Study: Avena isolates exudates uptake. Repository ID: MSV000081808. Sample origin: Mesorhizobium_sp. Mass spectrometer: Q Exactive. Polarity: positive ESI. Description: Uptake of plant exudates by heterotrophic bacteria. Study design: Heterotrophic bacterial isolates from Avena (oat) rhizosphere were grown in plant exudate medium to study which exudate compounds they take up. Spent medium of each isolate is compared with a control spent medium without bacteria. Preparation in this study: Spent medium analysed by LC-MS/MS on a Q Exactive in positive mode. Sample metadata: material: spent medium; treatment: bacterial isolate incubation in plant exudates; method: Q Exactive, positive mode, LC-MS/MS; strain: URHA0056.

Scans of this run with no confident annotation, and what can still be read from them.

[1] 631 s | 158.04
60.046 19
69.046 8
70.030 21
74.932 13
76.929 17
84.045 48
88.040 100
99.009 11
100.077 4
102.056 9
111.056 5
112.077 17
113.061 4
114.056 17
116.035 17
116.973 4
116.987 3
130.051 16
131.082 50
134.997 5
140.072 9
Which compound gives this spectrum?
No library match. Formula: undetermined. Low-mass fragments fit 84.045 C4H6NO+, 69.046 C3H5N2+. Commonly read as 84.045 (glutamate or glutamine fragment), though other structures fit.

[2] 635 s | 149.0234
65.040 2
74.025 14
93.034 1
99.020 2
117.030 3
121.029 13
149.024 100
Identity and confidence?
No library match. Formula: undetermined. Low-mass fragments fit 74.025 C2H4NO2+.

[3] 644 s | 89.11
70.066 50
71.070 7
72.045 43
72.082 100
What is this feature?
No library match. Formula: undetermined. Low-mass fragments fit 72.082 C4H10N+.

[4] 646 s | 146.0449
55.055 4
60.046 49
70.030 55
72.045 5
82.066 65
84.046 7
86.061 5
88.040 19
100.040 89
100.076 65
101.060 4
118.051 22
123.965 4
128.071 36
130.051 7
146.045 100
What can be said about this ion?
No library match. Formula: undetermined. Low-mass fragments fit 130.051 C5H8NO3+, 118.051 C4H8NO3+, 100.040 C4H6NO2+, 88.040 C3H6NO2+, 72.045 C3H6NO+, 70.030 C3H4NO+.

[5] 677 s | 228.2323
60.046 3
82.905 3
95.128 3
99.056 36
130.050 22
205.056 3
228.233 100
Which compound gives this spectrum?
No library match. Formula: undetermined.

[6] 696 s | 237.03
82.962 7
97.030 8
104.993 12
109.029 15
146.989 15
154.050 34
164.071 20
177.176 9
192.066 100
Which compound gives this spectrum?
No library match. Formula: undetermined. Low-mass fragments fit 109.029 C6H5O2+, 97.030 C5H5O2+.

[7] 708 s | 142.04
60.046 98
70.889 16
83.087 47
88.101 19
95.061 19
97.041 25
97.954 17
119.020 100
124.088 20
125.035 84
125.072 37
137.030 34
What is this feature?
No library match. Formula: undetermined. Low-mass fragments fit 125.035 C5H5N2O2+, 97.041 C4H5N2O+.

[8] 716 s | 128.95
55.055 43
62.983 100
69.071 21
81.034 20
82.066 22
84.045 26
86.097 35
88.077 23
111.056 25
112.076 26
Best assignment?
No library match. Formula: undetermined.

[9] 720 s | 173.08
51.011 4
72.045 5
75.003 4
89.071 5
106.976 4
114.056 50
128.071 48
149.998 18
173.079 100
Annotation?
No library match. Formula: undetermined. Low-mass fragments fit 114.056 C5H8NO2+.

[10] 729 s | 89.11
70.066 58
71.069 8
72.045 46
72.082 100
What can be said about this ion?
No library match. Formula: undetermined. Low-mass fragments fit 72.082 C4H10N+.

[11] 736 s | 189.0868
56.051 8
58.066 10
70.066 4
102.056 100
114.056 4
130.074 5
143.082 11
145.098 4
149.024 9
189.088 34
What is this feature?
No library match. Formula: undetermined. Low-mass fragments fit 143.082 C6H11N2O2+, 102.056 C4H8NO2+.

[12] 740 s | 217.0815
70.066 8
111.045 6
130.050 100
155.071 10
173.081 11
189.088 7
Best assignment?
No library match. Formula: undetermined. Low-mass fragments fit 130.050 C5H8NO3+, 111.045 C6H7O2+, 70.066 C4H8N+.

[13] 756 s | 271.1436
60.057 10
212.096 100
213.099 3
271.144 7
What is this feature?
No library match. Formula: undetermined.

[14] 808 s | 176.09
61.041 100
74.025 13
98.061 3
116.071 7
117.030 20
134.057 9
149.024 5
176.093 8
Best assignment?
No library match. Formula: undetermined.

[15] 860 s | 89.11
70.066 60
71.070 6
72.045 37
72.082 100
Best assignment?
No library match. Formula: undetermined. Low-mass fragments fit 72.082 C4H10N+.

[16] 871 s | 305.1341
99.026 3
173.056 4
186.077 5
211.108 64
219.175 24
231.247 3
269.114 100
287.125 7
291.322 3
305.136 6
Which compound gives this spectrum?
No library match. Formula: undetermined.

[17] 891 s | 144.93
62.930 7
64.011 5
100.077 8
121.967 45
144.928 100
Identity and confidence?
Likely inorganic or metal-containing ion.

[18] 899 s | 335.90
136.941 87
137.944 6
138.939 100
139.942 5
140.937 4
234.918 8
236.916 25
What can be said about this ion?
Likely inorganic or metal-containing ion.

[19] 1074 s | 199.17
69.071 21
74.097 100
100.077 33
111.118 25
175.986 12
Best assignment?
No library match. Formula: undetermined. Low-mass fragments fit 111.118 C8H15+, 69.071 C5H9+.

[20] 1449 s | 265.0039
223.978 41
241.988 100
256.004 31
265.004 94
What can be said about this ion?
Likely iron adduct ion: FeC10H11NO4+.

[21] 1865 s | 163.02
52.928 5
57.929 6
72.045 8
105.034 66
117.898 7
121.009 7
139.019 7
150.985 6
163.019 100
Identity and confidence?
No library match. Formula: undetermined. Low-mass fragments fit 72.045 C3H6NO+.

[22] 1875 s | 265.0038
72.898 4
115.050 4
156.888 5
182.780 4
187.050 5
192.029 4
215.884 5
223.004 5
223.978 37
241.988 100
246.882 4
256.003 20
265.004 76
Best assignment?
Likely iron adduct ion: FeC10H11NO4+.
